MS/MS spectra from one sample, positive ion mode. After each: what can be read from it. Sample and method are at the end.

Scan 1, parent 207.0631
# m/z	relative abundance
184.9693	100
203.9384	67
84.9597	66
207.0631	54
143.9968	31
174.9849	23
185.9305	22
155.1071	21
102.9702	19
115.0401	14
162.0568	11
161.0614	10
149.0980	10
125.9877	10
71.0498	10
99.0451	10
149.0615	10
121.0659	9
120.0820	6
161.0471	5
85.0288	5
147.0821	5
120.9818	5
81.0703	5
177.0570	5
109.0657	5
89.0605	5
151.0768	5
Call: Best ion formula, uncertain: C9H12NaO4+. This scan alone may not settle the call. Some main peaks are unassigned, so the spectrum may be mixed. Retention time: 1.0 min.

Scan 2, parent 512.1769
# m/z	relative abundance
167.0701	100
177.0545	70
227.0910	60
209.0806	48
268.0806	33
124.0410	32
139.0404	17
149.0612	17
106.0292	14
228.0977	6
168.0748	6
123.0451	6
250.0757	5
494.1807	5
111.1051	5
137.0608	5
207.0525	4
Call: C23H30NO12+; most likely C23H29NO12 as [M+H]+. No structure assigned. This scan alone may not settle the call. (p = 0.90). Retention time: 1.1 min.
Assigned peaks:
  268.0806 = C12H14NO6+
  227.0910 = C11H15O5+
  209.0806 = C11H13O4+
  177.0545 = C10H9O3+
  167.0701 = C9H11O3+
  139.0404 = C7H7O3+
  137.0608 = C8H9O2+
  123.0451 = C7H7O2+
  106.0292 = C6H4NO+

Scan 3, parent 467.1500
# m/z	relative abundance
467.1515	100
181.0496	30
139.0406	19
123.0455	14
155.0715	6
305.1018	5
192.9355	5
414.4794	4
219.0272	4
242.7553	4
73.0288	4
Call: C20H28NaO11+; most likely C20H28O11 as [M+Na]+. No structure assigned. Another ion of the same compound would help confirm this. (p = 0.71). Retention time: 1.0 min.
Assigned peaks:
  467.1515 = C20H28NaO11+ (precursor)
  181.0496 = C9H9O4+
  155.0715 = C8H11O3+
  123.0455 = C7H7O2+
  73.0288 = C3H5O2+

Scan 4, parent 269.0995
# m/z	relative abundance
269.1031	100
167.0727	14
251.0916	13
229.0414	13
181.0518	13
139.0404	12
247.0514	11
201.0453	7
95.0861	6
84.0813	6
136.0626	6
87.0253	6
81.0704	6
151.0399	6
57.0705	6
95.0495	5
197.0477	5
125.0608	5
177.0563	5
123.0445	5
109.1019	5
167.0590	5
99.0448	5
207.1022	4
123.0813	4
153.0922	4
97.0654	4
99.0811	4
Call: Small ions: 125.0608 C7H9O2+, 109.1019 C8H13+, 95.0861 C7H11+, 84.0813 C5H10N+, 81.0704 C6H9+, 57.0705 C4H9+. Commonly read as 84.0813 (lysine or pipecolate immonium), though other structures fit. Retention time: 1.0 min.

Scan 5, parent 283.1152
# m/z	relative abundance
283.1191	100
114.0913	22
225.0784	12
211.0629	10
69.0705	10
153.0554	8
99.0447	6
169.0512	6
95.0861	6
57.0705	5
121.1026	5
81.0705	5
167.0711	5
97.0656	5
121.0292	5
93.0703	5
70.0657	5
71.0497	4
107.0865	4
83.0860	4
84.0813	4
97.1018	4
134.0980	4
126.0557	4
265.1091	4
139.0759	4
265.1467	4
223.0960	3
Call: Mass differences fit C2H4O2 to 223.0960. Small ions: 107.0865 C8H11+, 97.1018 C7H13+, 95.0861 C7H11+, 93.0703 C7H9+, 84.0813 C5H10N+, 83.0860 C6H11+, 81.0705 C6H9+, 70.0657 C4H8N+, 69.0705 C5H9+, 57.0705 C4H9+. Commonly read as 84.0813 (lysine or pipecolate immonium), 70.0657 (proline immonium), though other structures fit. Retention time: 1.0 min.

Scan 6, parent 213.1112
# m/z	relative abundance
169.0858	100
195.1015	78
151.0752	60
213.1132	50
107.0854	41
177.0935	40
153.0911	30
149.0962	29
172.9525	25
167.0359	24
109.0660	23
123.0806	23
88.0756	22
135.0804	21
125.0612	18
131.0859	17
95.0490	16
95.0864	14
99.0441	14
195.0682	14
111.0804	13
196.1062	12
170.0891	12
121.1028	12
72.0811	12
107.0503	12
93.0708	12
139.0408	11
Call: C11H17O4+; most likely C11H16O4 as [M+H]+. No structure assigned. This scan alone may not settle the call. (p = 0.84). Retention time: 1.1 min.
Assigned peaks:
  213.1132 = C11H17O4+ (precursor)
  195.1015 = C11H15O3+
  169.0858 = C9H13O3+
  153.0911 = C9H13O2+
  151.0752 = C9H11O2+
  149.0962 = C10H13O+
  135.0804 = C9H11O+
  131.0859 = C10H11+
  111.0804 = C7H11O+
  109.0660 = C7H9O+
  107.0854 = C8H11+
  107.0503 = C7H7O+
  99.0441 = C5H7O2+
  95.0864 = C7H11+
  95.0490 = C6H7O+
  93.0708 = C7H9+

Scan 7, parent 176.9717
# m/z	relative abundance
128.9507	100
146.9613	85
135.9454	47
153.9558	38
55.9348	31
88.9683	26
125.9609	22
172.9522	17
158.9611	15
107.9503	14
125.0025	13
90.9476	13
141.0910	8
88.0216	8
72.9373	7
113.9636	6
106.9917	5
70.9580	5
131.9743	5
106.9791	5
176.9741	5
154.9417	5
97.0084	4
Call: Likely inorganic or metal-containing ion. (p = 0.80). Retention time: 1.1 min.

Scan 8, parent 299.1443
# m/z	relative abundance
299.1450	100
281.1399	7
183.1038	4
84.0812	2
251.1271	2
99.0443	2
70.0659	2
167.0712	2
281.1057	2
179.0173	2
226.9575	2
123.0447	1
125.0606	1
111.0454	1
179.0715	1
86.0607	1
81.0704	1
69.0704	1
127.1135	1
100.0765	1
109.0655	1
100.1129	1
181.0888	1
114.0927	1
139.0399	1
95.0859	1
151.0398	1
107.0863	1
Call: Small ions: 125.0606 C7H9O2+, 114.0927 C6H12NO+, 111.0454 C6H7O2+, 107.0863 C8H11+, 100.1129 C6H14N+, 95.0859 C7H11+, 86.0607 C4H8NO+, 84.0812 C5H10N+, 81.0704 C6H9+, 70.0659 C4H8N+, 69.0704 C5H9+. Commonly read as 84.0812 (lysine or pipecolate immonium), 70.0659 (proline immonium), though other structures fit. Retention time: 1.1 min.

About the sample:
Organism: Homo sapiens
Instrument: Q Exactive
Preparation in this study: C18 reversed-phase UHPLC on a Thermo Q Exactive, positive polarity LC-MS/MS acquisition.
Method: C18 RP-UHPLC, positive mode, Q Exactive
Material: feces
Dataset: ONR HumanStudy
Tags: Sleep
